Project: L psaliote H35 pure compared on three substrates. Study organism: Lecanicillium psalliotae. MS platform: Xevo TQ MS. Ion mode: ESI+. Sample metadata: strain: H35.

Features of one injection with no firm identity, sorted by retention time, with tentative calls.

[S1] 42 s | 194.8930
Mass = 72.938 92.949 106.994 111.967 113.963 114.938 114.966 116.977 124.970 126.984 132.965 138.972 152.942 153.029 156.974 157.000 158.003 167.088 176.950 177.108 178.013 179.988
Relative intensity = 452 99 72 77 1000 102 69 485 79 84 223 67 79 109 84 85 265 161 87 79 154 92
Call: Reads as inorganic or metal-containing ion.

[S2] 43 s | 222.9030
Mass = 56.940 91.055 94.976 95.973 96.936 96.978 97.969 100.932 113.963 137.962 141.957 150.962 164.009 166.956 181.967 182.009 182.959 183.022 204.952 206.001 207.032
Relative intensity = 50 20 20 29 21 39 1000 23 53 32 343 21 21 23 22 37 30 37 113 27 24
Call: Reads as inorganic or metal-containing ion.

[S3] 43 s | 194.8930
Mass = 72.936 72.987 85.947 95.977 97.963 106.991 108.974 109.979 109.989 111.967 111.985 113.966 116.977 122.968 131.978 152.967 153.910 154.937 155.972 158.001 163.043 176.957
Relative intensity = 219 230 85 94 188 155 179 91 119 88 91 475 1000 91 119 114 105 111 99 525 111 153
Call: Reads as inorganic or metal-containing ion.

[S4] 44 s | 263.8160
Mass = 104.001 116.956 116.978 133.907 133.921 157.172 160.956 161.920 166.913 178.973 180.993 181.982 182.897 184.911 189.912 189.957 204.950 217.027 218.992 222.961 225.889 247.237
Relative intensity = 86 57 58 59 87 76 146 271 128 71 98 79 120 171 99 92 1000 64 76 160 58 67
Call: Reads as inorganic or metal-containing ion.

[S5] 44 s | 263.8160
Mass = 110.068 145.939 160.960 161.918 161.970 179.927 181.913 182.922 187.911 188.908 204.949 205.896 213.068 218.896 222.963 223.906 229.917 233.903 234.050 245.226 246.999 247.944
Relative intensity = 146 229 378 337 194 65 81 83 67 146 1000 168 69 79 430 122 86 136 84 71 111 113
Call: Reads as inorganic or metal-containing ion.

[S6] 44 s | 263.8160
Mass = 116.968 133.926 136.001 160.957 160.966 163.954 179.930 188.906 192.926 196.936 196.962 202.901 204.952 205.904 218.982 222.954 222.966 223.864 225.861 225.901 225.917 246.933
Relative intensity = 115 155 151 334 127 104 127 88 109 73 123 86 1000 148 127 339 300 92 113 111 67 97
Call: Reads as inorganic or metal-containing ion.

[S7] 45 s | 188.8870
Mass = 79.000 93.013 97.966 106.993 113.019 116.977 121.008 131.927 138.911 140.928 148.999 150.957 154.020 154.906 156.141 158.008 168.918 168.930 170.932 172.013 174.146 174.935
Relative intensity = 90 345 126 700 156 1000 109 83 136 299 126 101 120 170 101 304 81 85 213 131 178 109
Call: No formula scored well. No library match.

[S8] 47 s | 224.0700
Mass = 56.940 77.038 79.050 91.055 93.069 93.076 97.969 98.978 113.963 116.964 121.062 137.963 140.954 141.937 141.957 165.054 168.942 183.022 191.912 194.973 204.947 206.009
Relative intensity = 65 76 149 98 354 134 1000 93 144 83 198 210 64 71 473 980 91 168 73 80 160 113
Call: Probably not a sample metabolite as such: iron adduct ion, FeC8H16N4+.

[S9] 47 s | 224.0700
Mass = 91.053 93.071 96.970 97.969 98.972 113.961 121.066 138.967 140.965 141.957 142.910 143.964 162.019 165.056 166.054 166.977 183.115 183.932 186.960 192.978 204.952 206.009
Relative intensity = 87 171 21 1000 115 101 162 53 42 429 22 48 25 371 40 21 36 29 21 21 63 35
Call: Probably not a sample metabolite as such: iron adduct ion, FeC8H16N4+.

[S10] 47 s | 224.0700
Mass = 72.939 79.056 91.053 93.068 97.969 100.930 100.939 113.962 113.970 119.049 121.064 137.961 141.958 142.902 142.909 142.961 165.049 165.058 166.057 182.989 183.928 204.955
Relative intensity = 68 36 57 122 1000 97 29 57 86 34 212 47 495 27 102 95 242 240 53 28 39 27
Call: Probably not a sample metabolite as such: iron adduct ion, FeC8H16N4+.

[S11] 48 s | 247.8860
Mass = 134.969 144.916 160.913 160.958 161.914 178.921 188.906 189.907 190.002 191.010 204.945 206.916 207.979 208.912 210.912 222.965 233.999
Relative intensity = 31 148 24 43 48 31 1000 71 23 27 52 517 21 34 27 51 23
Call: Reads as inorganic or metal-containing ion.

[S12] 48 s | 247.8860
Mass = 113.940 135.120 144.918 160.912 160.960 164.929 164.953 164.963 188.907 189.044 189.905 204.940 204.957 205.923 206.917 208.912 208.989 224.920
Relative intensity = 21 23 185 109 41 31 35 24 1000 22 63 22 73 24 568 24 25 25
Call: Reads as inorganic or metal-containing ion.

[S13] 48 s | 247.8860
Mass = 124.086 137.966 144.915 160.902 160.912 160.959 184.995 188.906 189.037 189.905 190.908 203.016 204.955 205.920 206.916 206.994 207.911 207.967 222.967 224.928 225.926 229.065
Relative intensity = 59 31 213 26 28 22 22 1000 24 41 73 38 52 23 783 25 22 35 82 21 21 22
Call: Reads as inorganic or metal-containing ion.

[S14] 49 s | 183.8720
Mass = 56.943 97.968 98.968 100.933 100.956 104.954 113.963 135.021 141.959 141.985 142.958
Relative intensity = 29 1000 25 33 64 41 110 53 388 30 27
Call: Reads as inorganic or metal-containing ion.

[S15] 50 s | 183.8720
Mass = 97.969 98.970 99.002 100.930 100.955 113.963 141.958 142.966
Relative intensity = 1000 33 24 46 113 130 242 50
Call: Reads as inorganic or metal-containing ion.

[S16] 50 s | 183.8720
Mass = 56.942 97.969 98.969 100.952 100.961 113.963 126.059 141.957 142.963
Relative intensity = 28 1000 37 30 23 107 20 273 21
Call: Reads as inorganic or metal-containing ion.

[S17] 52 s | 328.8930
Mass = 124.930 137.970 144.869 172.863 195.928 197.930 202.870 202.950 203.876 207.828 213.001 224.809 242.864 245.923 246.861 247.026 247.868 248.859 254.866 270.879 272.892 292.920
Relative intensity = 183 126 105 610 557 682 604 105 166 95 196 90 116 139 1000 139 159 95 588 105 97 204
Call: Reads as inorganic or metal-containing ion.

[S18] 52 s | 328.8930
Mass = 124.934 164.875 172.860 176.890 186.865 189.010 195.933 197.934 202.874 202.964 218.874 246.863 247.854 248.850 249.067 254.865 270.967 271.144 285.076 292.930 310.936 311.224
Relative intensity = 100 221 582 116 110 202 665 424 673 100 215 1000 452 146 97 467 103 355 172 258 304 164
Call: Reads as inorganic or metal-containing ion.

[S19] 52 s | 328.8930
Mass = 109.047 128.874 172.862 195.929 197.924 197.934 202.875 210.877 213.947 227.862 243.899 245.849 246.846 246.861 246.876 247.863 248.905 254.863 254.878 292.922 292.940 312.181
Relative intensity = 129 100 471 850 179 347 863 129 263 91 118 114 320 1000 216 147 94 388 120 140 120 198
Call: Reads as inorganic or metal-containing ion.

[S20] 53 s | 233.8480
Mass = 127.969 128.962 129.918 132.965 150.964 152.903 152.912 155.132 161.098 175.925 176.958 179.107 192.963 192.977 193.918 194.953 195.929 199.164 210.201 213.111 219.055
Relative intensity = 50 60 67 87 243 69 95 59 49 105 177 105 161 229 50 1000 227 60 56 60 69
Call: Reads as inorganic or metal-containing ion.

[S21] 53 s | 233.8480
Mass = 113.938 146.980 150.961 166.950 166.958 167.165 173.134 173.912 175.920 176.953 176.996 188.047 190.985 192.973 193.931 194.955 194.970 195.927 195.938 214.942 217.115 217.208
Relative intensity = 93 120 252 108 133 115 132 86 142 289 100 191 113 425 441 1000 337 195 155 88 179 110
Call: Reads as inorganic or metal-containing ion.

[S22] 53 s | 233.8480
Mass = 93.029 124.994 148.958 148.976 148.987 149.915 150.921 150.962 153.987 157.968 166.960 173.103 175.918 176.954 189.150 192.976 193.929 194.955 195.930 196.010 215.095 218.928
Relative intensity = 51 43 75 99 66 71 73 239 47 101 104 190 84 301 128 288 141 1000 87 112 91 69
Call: Reads as inorganic or metal-containing ion.
